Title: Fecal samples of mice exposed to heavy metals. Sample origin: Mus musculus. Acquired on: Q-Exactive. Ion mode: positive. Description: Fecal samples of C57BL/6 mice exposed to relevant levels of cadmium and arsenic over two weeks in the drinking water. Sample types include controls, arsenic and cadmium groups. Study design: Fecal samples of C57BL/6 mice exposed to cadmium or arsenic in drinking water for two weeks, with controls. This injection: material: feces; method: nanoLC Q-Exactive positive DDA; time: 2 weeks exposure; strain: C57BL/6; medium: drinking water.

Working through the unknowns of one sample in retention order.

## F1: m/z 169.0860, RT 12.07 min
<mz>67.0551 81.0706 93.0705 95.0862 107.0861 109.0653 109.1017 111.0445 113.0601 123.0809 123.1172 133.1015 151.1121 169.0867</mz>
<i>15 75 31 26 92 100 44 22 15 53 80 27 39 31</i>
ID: Likely formula C9H12O3 ([M+H]+, ion C9H13O3+).

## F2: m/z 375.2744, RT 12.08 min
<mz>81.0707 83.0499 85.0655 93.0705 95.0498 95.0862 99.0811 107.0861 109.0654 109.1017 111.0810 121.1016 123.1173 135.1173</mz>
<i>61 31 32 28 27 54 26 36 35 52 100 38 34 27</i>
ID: Likely formula C20H38O6 ([M+H]+, ion C20H39O6+).

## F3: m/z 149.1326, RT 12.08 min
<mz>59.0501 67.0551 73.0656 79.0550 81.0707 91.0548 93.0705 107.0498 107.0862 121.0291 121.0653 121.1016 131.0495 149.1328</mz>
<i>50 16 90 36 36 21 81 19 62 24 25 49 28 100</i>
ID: Composition C11H17+; not identified further.

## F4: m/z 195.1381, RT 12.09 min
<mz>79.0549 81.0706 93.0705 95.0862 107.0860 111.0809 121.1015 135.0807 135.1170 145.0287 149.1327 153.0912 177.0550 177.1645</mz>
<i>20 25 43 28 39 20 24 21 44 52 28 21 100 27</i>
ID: Composition C12H19O2+; not identified further.

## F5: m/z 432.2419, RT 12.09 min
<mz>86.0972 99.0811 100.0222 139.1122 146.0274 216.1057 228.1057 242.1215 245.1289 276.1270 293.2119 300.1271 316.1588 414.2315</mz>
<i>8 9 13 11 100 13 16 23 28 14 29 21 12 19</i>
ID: Likely formula C21H37NO6S ([M+H]+, ion C21H38NO6S+). This scan alone may not settle the call.
Possible structures for C21H37NO6S [M+H]+ (probability): CCCCCC(O)C(C=CC(=O)CCCCCCCC(=O)O)SCC(N)C(=O)O (in silico), p=0.10; CCCCCC1OC1C(CC(=O)CCCCCCCC(=O)O)SCC(N)C(=O)O (in silico), p=0.06; other, p=0.84

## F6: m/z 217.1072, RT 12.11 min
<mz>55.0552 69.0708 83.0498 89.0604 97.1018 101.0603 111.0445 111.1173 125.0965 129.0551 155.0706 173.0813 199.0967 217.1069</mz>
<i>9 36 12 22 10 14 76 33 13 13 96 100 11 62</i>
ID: Likely formula C10H16O5 ([M+H]+, ion C10H17O5+).
Possible structures (probability): Lactone G (AA-DEG), O=C1CCCCC(=O)OCCOCCO1 as [M+H]+, p=0.31; bis(2-hydroxyethyl) hexanedioate, O=C(CCCCC(=O)OCCO)OCCO as [M+H-H2O]+, p=0.08; other, p=0.61

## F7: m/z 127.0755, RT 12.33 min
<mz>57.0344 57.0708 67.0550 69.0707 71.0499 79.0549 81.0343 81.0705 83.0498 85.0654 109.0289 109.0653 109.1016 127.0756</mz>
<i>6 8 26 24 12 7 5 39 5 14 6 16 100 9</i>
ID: Likely formula C7H10O2 ([M+H]+, ion C7H11O2+).

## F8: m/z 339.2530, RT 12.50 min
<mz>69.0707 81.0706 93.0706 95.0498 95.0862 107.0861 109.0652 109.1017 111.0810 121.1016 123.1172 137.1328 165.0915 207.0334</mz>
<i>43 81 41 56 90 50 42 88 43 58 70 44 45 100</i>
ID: Likely formula C20H34O4 ([M+H]+, ion C20H35O4+).

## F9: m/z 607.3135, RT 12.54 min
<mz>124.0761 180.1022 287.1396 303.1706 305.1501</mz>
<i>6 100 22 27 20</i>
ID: Tentative composition C33H43N4O7+.

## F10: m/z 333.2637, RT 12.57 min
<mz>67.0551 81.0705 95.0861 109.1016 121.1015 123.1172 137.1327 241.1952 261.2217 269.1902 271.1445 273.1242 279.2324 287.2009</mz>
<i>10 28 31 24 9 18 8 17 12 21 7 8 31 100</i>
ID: Likely formula C18H36O5 ([M+H]+, ion C18H37O5+). Class: Fatty Acyls.

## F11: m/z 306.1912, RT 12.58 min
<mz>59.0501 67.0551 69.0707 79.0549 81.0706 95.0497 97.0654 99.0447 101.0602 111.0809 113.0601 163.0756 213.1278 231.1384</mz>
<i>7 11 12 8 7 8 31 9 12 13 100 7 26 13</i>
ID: Tentative composition C14H28NO6+.

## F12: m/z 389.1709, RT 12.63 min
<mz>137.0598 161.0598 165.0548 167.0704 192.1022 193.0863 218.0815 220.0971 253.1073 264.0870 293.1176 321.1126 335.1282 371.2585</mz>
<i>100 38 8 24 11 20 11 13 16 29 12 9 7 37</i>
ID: Tentative composition C20H25N2O6+. This scan alone may not settle the call.

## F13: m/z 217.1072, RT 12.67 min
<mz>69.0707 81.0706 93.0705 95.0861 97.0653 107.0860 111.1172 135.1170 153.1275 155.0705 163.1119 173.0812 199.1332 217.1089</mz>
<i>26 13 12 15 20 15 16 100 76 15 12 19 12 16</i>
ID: Tentative composition C10H17O5+.

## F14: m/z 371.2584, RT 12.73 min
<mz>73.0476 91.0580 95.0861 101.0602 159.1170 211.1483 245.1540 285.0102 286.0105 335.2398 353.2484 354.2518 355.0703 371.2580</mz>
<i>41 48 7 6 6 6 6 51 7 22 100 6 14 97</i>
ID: Composition C24H35O3+; not identified further. This scan alone may not settle the call.

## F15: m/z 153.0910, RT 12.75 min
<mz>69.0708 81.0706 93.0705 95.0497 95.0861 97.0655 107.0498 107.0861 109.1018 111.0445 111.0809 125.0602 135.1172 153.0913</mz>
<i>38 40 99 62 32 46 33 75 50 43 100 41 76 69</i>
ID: Likely formula C9H12O2 ([M+H]+, ion C9H13O2+).

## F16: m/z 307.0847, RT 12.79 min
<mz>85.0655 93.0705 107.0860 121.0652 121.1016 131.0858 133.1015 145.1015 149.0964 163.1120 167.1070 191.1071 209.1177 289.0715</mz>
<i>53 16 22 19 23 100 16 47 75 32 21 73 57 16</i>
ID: Tentative composition C12H19O7S+.
Possible structures for C12H18O7S [M+H]+ (probability): Sulfo jasmonate, O=C(O)CC1CCC(=O)C1CC=CCCOS(=O)(=O)O, p=0.24; CC(C=CCC1C(=O)CCC1CC(=O)O)OS(=O)(=O)O, p=0.06; other, p=0.70

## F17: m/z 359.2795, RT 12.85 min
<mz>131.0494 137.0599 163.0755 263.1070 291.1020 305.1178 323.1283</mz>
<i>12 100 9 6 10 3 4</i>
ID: Tentative composition C20H39O5+.

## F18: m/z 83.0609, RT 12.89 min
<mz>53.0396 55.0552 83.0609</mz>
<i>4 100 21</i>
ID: Likely formula C4H6N2 ([M+H]+, ion C4H7N2+).

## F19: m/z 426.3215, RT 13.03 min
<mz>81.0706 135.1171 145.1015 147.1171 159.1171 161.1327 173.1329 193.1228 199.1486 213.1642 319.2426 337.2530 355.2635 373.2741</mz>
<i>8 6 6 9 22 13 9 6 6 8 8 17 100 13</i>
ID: Likely Muricholic acid, CC(CCC(=O)O)C1CCC2C3C(O)C(O)C4CC(O)CCC4(C)C3CCC12C (C24H40O5, [M+NH4]+).
Possible structures for C24H40O5 [M+NH4]+ (probability): Muricholic acid, CC(CCC(=O)O)C1CCC2C3C(O)C(O)C4CC(O)CCC4(C)C3CCC12C, p=0.73; CC(CCC(=O)O)C1CCC2C3C(O)CC4CC(O)CCC4(C)C3C(O)CC12C, p=0.05; other, p=0.22

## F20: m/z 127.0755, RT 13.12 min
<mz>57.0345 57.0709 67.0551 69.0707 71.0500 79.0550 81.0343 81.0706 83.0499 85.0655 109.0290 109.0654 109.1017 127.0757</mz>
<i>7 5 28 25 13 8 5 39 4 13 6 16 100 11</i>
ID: Likely formula C7H10O2 ([M+H]+, ion C7H11O2+).

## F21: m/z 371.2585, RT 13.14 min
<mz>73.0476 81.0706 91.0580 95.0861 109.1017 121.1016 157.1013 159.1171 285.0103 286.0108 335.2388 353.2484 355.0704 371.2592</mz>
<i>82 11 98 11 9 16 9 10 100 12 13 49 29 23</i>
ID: Likely formula C24H38O5 ([M+H-2H2O]+, ion C24H35O3+). Much of the strong signal is not assigned to this ion.

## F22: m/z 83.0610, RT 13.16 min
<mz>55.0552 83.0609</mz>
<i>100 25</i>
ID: Likely formula C4H6N2 ([M+H]+, ion C4H7N2+).

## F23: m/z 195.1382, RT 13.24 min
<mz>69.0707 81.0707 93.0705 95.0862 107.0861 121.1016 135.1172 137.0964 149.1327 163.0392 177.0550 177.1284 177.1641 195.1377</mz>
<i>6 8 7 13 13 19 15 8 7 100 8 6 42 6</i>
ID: Composition C12H19O2+; not identified further. Much of the strong signal is not assigned to this ion.

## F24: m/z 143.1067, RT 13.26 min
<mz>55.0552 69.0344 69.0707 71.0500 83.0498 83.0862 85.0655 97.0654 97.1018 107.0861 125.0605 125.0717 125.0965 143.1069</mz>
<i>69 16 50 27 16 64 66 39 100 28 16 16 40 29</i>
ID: Likely formula C8H14O2 ([M+H]+, ion C8H15O2+).

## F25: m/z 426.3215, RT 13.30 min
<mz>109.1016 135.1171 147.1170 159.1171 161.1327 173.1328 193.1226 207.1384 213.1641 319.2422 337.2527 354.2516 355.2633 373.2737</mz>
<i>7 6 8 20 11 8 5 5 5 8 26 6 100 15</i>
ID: Likely Muricholic acid, CC(CCC(=O)O)C1CCC2C3C(O)C(O)C4CC(O)CCC4(C)C3CCC12C (C24H40O5, [M+NH4]+).
Possible structures for C24H40O5 [M+NH4]+ (probability): Muricholic acid, CC(CCC(=O)O)C1CCC2C3C(O)C(O)C4CC(O)CCC4(C)C3CCC12C, p=0.72; CC(CCC(=O)O)C1CCC2C3C(O)CC4CC(O)CCC4(C)C3C(O)CC12C, p=0.05; other, p=0.23

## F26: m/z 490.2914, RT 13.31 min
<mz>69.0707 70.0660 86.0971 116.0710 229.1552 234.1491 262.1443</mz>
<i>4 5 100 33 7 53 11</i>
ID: Tentative composition C26H40N3O6+.

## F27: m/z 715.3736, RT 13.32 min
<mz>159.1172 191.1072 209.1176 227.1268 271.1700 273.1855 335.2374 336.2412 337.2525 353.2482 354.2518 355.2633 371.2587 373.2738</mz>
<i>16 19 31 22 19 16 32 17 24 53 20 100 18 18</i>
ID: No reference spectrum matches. Formula: undetermined. Small ions: 159.1172 C12H15+.

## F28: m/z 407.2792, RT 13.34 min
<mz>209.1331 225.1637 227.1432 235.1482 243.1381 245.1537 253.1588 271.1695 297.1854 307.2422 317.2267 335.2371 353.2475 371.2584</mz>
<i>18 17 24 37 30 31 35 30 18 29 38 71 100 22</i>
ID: [M+H]+ of C24H38O5; probably 7-Ketodeoxycholic acid, CC(CCC(=O)O)C1CCC2C3C(=O)CC4CC(O)CCC4(C)C3CC(O)C12C or a near isomer.
Possible structures for C24H38O5 [M+H]+ (probability): 7-Ketodeoxycholic acid, CC(CCC(=O)O)C1CCC2C3C(=O)CC4CC(O)CCC4(C)C3CC(O)C12C, p=0.34; CC(CCC(=O)O)C1CC(=O)C2C3CCC4CC(O)CCC4(C)C3CC(O)C12C, p=0.09; CC(CCC(=O)O)C1CCC2C3C(=O)CC4CC(O)CCC4(C)C3C(O)CC12C, p=0.04; other, p=0.53

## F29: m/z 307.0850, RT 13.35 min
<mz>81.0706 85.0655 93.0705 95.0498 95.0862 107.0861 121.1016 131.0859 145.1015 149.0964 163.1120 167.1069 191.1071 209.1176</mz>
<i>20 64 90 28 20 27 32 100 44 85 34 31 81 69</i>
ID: Tentative composition C12H19O7S+.
Possible structures for C12H18O7S [M+H]+ (probability): Sulfo jasmonate, O=C(O)CC1CCC(=O)C1CC=CCCOS(=O)(=O)O, p=0.24; CC(C=CCC1C(=O)CCC1CC(=O)O)OS(=O)(=O)O, p=0.06; other, p=0.70
